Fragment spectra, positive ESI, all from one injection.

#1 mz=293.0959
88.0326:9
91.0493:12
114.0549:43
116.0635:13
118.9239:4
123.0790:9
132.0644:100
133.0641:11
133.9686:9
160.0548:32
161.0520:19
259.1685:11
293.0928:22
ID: Likely EDTA, O=C(O)CN(CCN(CC(=O)O)CC(=O)O)CC(=O)O (C10H16N2O8, [M+H]+). Likely class: Carboxylic acids and derivatives. Estimated probability 0.89. Observed at 7.6 min.
Chance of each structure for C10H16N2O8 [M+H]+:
  EDTA, O=C(O)CN(CCN(CC(=O)O)CC(=O)O)CC(=O)O: 0.89
  not listed: 0.11
Peaks:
  91.0493 C2H7N2O2+
  114.0549 C5H8NO2+
  123.0790 C8H11O+
  132.0644 C5H10NO3+
  133.0641 C9H9O+

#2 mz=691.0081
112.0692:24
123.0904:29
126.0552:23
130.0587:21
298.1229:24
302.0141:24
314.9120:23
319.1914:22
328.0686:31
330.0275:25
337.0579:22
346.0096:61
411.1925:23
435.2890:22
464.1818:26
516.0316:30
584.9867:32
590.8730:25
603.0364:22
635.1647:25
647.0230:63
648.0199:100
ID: The ion at 346.0096 would be the monomer if this is a proton-bound dimer. Losses from the precursor: CO2 to 647.0230. By mass alone: 126.0552 C6H8NO2+. No confident formula. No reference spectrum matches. Observed at 7.8 min.

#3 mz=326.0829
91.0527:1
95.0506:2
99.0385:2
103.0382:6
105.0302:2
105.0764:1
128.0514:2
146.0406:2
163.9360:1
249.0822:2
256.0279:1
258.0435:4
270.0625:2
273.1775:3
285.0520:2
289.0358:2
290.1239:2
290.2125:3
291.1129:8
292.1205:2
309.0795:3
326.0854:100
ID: Best ion formula, uncertain: C18H14ClFN3+. Observed at 7.5 min.

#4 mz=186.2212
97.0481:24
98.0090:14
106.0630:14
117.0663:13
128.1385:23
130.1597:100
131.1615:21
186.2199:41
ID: Ion formula C12H28N+; adduct and structure open. Observed at 7.5 min.

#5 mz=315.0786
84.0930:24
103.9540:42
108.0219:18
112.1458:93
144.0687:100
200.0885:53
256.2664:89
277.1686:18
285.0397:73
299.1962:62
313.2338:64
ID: Ion formula C10H16N2NaO8+; adduct and structure open. Another ion of the same compound would help confirm this. Observed at 8.0 min.

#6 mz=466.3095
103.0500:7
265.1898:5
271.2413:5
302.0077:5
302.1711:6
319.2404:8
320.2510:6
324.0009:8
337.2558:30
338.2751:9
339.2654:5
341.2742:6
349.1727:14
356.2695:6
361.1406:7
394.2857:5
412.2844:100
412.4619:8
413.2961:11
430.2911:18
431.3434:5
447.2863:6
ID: Best ion formula, uncertain: C26H44NO6+. Likely class: Steroids and steroid derivatives. Estimated probability 0.73. Observed at 8.1 min.
Chance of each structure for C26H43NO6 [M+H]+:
  glycocholic acid, CC(CCC(=O)NCC(=O)O)C1CCC2C3C(O)CC4CC(O)CCC4(C)C3CC(O)C12C: 0.07
  glycohyocholic acid, CC(CCC(=O)NCC(=O)O)C1CCC2C3C(O)C(O)C4CC(O)CCC4(C)C3CCC12C: 0.04
  CC(CCC(=O)NCC(=O)O)C1CCC2C3(O)CCC4CC(O)CCC4(C)C3CC(O)C12C: 0.03
  not listed: 0.86
Peaks:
  271.2413 C20H31+
  319.2404 C24H31+
  337.2558 C17H37O6+
  339.2654 C24H35O+
  412.2844 C26H38NO3+ loss of 3 H2O
  430.2911 C26H40NO4+ loss of 2 H2O

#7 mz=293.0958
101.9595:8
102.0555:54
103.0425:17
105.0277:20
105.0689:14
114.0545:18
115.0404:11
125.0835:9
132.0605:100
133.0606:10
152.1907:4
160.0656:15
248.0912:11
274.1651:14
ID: Ion formula C10H17N2O8+; adduct and structure open. Observed at 7.1 min.

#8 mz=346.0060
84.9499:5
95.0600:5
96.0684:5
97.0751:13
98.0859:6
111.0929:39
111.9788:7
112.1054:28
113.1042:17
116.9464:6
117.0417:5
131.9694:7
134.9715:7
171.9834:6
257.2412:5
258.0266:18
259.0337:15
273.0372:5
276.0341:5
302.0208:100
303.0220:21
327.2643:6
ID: By mass alone: 97.0751 C5H9N2+, 95.0600 C5H7N2+. No confident formula. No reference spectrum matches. Observed at 8.0 min.

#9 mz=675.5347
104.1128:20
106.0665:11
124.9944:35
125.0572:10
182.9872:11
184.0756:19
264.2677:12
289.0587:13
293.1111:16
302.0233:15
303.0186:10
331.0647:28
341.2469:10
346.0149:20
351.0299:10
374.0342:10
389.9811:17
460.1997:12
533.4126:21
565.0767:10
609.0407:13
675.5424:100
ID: Best ion formula, uncertain: C37H76N2O6P+. A better scan would help confirm this. Observed at 8.1 min.

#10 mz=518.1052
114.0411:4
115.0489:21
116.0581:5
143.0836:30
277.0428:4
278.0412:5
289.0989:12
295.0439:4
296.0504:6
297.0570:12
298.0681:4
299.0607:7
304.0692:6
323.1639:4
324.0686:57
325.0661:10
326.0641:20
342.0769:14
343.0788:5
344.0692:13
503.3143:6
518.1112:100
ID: [M+H]+ of C24H21ClFN3O7; a weak lead is 1-hydroxymidazolam beta-glucuronide, O=C(O)C1OC(OCc2ncc3n2-c2ccc(Cl)cc2C(c2ccccc2F)=NC3)C(O)C(O)C1O or something close to it. Estimated probability 0.68. Observed at 7.3 min.
Chance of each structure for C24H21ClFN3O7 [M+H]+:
  1-hydroxymidazolam beta-glucuronide, O=C(O)C1OC(OCc2ncc3n2-c2ccc(Cl)cc2C(c2ccccc2F)=NC3)C(O)C(O)C1O: 0.68
  not listed: 0.32
Peaks:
  115.0489 C4H7N2O2+
  143.0836 C11H11+
  297.0570 C17H11ClFN2+
  324.0686 C18H12ClFN3+
  518.1112 C24H22ClFN3O7+ (precursor)

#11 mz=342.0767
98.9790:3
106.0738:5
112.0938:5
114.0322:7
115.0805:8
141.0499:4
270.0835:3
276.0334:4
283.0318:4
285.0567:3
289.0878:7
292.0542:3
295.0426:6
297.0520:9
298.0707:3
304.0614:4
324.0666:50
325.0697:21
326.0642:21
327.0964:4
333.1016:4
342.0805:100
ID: [M+H]+ of C18H13ClFN3O; probably alpha-Hydroxymidazolam, OCc1ncc2n1-c1ccc(Cl)cc1C(c1ccccc1F)=NC2 or a near isomer. Observed at 7.1 min.

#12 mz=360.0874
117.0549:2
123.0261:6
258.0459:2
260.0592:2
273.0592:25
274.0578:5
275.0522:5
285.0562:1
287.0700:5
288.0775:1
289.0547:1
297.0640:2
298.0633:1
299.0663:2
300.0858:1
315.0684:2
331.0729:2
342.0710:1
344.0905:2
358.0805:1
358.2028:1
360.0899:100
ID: Best ion formula, uncertain: C12H19NNaO10+. Estimated probability 0.60. Observed at 7.0 min.
Peaks:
  117.0549 C5H9O3+
  258.0459 C6H12NO10+
  260.0592 C6H14NO10+
  273.0592 C11H13O8+ loss of CH6NNaO2
  285.0562 C10H14NaO8+ loss of C2H5NO2
  287.0700 C10H16NaO8+ loss of C2H3NO2
  289.0547 C11H13O9+ loss of CH6NNaO
  315.0684 C11H16NaO9+ loss of CH3NO
  360.0899 C12H19NNaO10+ (precursor)

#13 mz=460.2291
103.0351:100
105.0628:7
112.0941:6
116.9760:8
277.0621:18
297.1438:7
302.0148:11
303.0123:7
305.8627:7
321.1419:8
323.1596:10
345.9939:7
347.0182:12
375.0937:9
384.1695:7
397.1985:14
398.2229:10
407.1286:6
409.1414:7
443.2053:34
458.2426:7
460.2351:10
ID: Best ion formula, uncertain: C25H34NO7+. Much of the strong signal is not assigned to this ion. Observed at 7.9 min.

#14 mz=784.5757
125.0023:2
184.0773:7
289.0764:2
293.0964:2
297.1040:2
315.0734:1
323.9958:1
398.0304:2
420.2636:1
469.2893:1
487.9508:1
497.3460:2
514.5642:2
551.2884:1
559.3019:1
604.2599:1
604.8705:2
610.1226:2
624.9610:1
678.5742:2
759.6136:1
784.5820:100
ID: Best ion formula, uncertain: C44H83NO8P+. A better scan would help confirm this. Observed at 8.2 min.

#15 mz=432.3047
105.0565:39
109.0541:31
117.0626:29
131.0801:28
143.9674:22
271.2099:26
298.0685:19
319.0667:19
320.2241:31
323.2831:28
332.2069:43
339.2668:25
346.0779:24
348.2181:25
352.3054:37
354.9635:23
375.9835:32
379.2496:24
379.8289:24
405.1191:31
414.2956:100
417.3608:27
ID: Losses from the precursor: H2O to 414.2956. By mass alone: 131.0801 C5H11N2O2+. Ranked ion formulas (unconfirmed): C21H42N3O6+ 0.15. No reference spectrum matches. Observed at 8.4 min.

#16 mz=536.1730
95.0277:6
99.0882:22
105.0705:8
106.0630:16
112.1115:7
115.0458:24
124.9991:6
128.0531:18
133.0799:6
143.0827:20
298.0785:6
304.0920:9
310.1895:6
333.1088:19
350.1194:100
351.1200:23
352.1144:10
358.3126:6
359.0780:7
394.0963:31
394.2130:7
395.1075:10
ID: By mass alone: 112.1115 C7H14N+, 105.0705 C8H9+. No confident formula. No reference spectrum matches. Observed at 8.0 min.

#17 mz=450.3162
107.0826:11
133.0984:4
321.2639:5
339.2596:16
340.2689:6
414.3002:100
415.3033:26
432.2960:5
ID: [M+H]+ of C26H43NO5; best candidate, uncertain: glycodeoxycholic acid, CC(CCC(=O)NCC(=O)O)C1CCC2C3CCC4CC(O)CCC4(C)C3CC(O)C12C. A better scan would help confirm this. Estimated probability 0.51. Observed at 8.5 min.
Chance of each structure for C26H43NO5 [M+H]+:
  glycodeoxycholic acid, CC(CCC(=O)NCC(=O)O)C1CCC2C3CCC4CC(O)CCC4(C)C3CC(O)C12C: 0.51
  Glycohyodeoxycholic acid, CC(CCC(=O)NCC(=O)O)C1CCC2C3CC(O)C4CC(O)CCC4(C)C3CCC12C: 0.06
  not listed: 0.43
Peaks:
  414.3002 C26H40NO3+ loss of 2 H2O

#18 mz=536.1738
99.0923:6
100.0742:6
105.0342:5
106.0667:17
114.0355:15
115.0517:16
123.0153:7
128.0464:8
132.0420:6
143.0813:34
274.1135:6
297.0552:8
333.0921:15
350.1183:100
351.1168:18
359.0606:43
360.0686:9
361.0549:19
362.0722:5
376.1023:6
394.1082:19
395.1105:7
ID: Best ion formula, uncertain: C23H30N5O8S+. The call may need more than this one scan. Estimated probability 0.53. Observed at 7.3 min.
Chance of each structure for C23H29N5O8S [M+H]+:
  CCN1CCN(C(=O)NC(C(=O)NC(C(=O)O)C2NC(C(=O)O)C(C)(C)S2)c2ccccc2)C(=O)C1=O: 0.33
  not listed: 0.67
Peaks:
  99.0923 C5H11N2+
  100.0742 C5H10NO+
  105.0342 C7H5O+
  106.0667 C4H12NS+
  114.0355 C5H8NS+
  143.0813 C6H11N2O2+
  274.1135 C9H16N5O5+
  350.1183 C21H20NO2S+
  359.0606 C15H11N4O7+

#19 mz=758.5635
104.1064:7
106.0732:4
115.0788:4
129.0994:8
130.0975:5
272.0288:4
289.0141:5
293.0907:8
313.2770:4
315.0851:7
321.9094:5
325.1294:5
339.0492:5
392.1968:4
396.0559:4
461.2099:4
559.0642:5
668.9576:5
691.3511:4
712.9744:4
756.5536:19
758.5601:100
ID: Best ion formula, uncertain: C42H81NO8P+. Observed at 8.2 min.

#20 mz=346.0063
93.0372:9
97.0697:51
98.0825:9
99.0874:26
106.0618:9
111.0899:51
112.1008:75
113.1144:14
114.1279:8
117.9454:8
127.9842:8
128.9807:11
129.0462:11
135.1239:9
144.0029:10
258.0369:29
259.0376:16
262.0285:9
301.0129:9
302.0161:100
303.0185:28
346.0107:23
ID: Losses from the precursor: CO2 to 302.0161. By mass alone: 114.1279 C7H16N+. No confident formula. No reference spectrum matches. Observed at 7.4 min.

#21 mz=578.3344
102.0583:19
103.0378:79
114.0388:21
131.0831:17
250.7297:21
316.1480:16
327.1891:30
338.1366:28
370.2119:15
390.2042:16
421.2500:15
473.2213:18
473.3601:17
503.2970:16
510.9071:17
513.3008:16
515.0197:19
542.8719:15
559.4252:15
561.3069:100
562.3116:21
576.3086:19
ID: Losses from the precursor: NH3 to 561.3069. By mass alone: 103.0378 C4H7O3+. No confident formula. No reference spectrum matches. Observed at 6.9 min.

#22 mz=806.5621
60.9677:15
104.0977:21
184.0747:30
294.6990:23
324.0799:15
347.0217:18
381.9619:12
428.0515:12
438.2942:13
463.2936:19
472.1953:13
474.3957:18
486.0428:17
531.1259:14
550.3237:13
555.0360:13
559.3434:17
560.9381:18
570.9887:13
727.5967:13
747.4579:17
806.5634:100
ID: Best ion formula, uncertain: C44H82NNaO8P+. Another ion of the same compound would help confirm this. Observed at 8.3 min.

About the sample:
Source: Homo sapiens
MS platform: micrOTOF-Q II
Study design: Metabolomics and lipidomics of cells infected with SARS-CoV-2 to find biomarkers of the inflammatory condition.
Run details: method: HPLC-MS, micrOTOF-Q II
Data set: Study on the metabolomics and lipidomics approach of cells infected by SARS-CoV-2 virus (Brazil)
Keywords: mass spectrometry, metabolomics, lipidomics, SARS-CoV-2
Repository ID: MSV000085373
